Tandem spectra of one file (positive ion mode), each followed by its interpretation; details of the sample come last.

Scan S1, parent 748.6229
(184.0733, 46%)(C5H15NO4P+) (607.5635, 100%)
Annotation: A weak lead: PC O-34:0, C42H86NO7P, [M+H]+. It comes off at 7.9 min.

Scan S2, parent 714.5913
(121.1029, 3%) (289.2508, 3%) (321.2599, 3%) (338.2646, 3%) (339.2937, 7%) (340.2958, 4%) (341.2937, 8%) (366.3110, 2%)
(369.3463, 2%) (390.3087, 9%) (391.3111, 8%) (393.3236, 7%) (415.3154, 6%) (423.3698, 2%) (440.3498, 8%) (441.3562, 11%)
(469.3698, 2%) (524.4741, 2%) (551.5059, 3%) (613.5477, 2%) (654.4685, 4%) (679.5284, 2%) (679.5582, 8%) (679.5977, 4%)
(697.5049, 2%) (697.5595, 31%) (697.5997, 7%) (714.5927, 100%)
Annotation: Tentative composition C45H78NO5+. The selected precursor is its M+2 isotope peak. It comes off at 8.0 min.

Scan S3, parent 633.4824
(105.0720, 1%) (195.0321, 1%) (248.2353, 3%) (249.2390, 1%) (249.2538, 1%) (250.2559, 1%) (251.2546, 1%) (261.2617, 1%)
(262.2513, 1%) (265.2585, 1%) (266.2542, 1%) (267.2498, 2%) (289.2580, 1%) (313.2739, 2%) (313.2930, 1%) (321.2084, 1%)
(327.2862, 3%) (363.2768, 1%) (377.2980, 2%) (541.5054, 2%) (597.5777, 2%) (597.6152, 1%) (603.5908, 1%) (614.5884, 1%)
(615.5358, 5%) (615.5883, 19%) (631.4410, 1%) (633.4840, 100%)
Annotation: Composition C37H70KO5+; not identified further. Another ion of the same compound would help confirm this. It comes off at 8.0 min.

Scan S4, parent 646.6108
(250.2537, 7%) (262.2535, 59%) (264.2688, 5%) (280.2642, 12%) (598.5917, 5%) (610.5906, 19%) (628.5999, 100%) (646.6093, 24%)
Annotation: Composition C42H80NO3+; not identified further. It comes off at 8.1 min.

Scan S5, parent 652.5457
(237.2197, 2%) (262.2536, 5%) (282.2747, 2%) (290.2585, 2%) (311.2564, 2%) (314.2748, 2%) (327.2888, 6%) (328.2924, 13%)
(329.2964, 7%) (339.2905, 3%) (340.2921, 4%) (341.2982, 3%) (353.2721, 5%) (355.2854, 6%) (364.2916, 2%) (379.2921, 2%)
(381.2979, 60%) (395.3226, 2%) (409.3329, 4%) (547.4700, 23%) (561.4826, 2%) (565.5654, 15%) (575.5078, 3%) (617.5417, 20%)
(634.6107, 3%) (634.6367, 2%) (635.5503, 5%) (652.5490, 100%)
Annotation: Tentative composition C39H74NO6+. A better scan would help confirm this. It comes off at 8.1 min.

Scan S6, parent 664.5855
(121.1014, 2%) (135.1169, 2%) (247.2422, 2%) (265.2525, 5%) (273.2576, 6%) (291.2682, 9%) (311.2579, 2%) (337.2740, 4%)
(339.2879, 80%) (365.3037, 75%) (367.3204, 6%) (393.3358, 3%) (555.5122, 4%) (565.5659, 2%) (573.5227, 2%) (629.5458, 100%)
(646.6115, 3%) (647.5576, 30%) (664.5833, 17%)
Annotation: Composition C41H78NO5+; not identified further. It comes off at 8.2 min.

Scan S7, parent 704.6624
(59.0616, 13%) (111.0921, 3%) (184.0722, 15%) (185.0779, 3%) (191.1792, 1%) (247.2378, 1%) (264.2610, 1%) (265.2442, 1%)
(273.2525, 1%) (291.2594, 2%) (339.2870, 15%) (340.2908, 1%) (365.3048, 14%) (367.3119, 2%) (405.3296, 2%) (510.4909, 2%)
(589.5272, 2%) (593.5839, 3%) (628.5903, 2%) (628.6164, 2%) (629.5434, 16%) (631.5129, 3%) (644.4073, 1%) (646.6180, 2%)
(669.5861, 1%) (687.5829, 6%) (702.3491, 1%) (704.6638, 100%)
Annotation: Small ions: 111.0921 C6H11N2+, 59.0616 C2H7N2+. It comes off at 8.2 min.

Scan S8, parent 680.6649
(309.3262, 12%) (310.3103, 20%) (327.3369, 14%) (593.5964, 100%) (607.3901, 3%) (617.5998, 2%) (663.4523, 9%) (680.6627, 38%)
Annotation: Ranked ion formulas (unconfirmed): C42H86N3O3+ (71% of fragment height). The first would be C42H85N3O3 as [M+H]+. Assuming C42H86N3O3+: fragment formulas: 593.5964 C38H77N2O2+, 327.3369 C20H43N2O+, 310.3103 C20H40NO+, 309.3262 C20H41N2+. It comes off at 8.3 min.

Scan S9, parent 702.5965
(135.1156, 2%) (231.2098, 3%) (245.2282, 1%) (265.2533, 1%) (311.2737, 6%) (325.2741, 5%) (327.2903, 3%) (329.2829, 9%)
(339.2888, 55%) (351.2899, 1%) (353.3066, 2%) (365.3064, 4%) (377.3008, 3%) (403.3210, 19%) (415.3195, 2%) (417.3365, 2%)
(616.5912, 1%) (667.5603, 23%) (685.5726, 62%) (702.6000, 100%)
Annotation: Composition C44H80NO5+; not identified further. It comes off at 8.3 min.

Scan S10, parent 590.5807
(59.0630, 5%) (60.0682, 1%) (224.2378, 1%)(C15H30N+) (236.2368, 17%)(C16H30N+) (238.2517, 2%) (250.2528, 23%)(C17H32N+) (254.2476, 3%)(C16H32NO+) (268.2645, 3%)(C17H34NO+)
(354.3784, 1%) (530.9774, 1%) (560.5791, 2%)(C38H74NO+) (572.5359, 1%) (572.5812, 8%)(C39H74NO+) (573.4039, 1%) (588.6548, 1%) (590.5858, 100%)(C39H76NO2+ (precursor))
Annotation: A weak lead: Cer 39:1;O2, C39H77NO3, [M+H-H2O]+. It comes off at 8.3 min.

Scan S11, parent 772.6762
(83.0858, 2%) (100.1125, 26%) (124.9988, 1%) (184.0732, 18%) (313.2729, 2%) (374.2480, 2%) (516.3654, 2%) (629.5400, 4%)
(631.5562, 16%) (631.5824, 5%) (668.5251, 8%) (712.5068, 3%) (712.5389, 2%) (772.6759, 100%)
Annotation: Small ions: 100.1125 C6H14N+, 83.0858 C6H11+. It comes off at 8.4 min.

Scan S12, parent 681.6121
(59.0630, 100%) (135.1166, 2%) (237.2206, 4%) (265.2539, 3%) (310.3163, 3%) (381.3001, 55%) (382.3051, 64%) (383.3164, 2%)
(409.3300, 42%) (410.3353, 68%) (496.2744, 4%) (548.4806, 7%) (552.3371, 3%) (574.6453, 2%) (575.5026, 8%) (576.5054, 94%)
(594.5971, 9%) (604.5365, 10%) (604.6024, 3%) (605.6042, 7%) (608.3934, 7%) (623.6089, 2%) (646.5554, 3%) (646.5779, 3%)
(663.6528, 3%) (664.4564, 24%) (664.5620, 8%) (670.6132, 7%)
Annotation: Composition C41H81N2O5+; not identified further. Another ion of the same compound would help confirm this. It comes off at 8.5 min.

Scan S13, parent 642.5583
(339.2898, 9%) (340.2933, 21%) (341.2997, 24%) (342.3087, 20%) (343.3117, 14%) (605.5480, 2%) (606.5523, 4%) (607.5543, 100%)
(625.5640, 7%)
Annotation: Tentative composition C40H77KNO2+. Another ion of the same compound would help confirm this. Some main peaks are unassigned, so the spectrum may be mixed. It comes off at 8.6 min.

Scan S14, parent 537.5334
(281.2947, 26%)(C18H37N2+) (282.2794, 71%)(C18H36NO+) (299.3061, 24%)(C18H39N2O+) (537.5336, 100%)(C34H69N2O2+ (precursor))
Annotation: [M+H]+ of C34H68N2O2; probably N-[2-(hexadecanoylamino)ethyl]hexadecanamide, CCCCCCCCCCCCCCCC(=O)NCCNC(=O)CCCCCCCCCCCCCCC or a near isomer. Class: Fatty Acyls. It comes off at 8.6 min.
Structure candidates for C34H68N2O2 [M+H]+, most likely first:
- N-[2-(hexadecanoylamino)ethyl]hexadecanamide, CCCCCCCCCCCCCCCC(=O)NCCNC(=O)CCCCCCCCCCCCCCC, p=0.73
- 2-hexyl-N-[2-(2-hexyldecanoylamino)ethyl]decanamide, CCCCCCCCC(CCCCCC)C(=O)NCCNC(=O)C(CCCCCC)CCCCCCCC, p=0.04
- none of these, p=0.23

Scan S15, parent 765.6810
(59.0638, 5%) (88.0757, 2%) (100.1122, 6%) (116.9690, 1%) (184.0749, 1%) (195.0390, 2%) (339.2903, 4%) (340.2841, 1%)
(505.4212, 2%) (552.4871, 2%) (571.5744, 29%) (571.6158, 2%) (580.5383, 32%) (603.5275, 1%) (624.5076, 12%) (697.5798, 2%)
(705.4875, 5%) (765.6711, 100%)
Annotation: Small ions: 100.1122 C6H14N+, 88.0757 C4H10NO+. It comes off at 8.8 min.

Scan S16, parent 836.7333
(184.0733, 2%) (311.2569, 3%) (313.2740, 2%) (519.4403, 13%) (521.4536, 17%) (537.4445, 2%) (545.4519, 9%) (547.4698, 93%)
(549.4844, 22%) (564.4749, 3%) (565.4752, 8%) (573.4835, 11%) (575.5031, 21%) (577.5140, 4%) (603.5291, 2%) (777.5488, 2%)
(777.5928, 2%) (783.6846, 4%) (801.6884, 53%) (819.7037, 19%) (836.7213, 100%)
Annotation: Tentative composition C51H98NO7+. It comes off at 8.9 min.

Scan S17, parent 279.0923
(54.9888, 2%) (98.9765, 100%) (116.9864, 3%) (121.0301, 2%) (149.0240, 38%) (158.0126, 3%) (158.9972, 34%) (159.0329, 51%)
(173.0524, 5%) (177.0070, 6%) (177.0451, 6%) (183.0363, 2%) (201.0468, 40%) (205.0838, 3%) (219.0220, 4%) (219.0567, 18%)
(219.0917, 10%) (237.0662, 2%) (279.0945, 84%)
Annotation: Composition C18H16OP+; not identified further. Some main peaks are unassigned, so the spectrum may be mixed. It comes off at 8.9 min.

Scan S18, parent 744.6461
(135.1181, 7%)(C10H15+) (149.1311, 8%) (175.1464, 5%) (177.1655, 6%)(C13H21+) (184.0730, 8%) (197.0814, 100%)(C10H13O4+) (203.1786, 7%) (231.1017, 6%)
(237.1126, 10%)(C13H17O4+) (263.1270, 8%) (339.2901, 22%) (341.3069, 6%)(C21H41O3+) (355.2269, 5%) (371.3266, 11%) (421.3329, 5%) (421.3616, 8%)
(445.3683, 13%)(C27H50NaO3+) (536.5726, 7%) (550.5925, 44%)(C37H76NO+) (603.5319, 73%)(C37H72NaO4+) (629.5441, 6%) (695.5344, 6%) (709.6114, 53%) (726.6868, 8%)
(727.5076, 6%) (727.5750, 86%) (727.6221, 54%)(C45H84NaO5+) (744.6463, 79%)(C45H87NNaO5+ (precursor))
Annotation: Tentative composition C45H87NNaO5+. Another ion of the same compound would help confirm this. It comes off at 8.9 min.

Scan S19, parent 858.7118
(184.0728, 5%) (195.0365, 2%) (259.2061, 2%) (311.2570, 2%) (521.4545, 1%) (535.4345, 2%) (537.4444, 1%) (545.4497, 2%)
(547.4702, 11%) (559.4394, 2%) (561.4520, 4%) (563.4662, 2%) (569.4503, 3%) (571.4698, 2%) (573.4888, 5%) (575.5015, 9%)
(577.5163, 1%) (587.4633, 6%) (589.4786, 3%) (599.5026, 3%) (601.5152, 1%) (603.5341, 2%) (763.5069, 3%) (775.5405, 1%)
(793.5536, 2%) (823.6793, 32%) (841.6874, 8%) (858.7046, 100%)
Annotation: Losses from the precursor: NH3 to 841.6874, H2O + NH3 to 823.6793. It comes off at 8.9 min.

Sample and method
Organism or sample type: Homo sapiens
Strain: Huh-7
Material: cultured liver cells
Method: positive mode QTOF
Dataset: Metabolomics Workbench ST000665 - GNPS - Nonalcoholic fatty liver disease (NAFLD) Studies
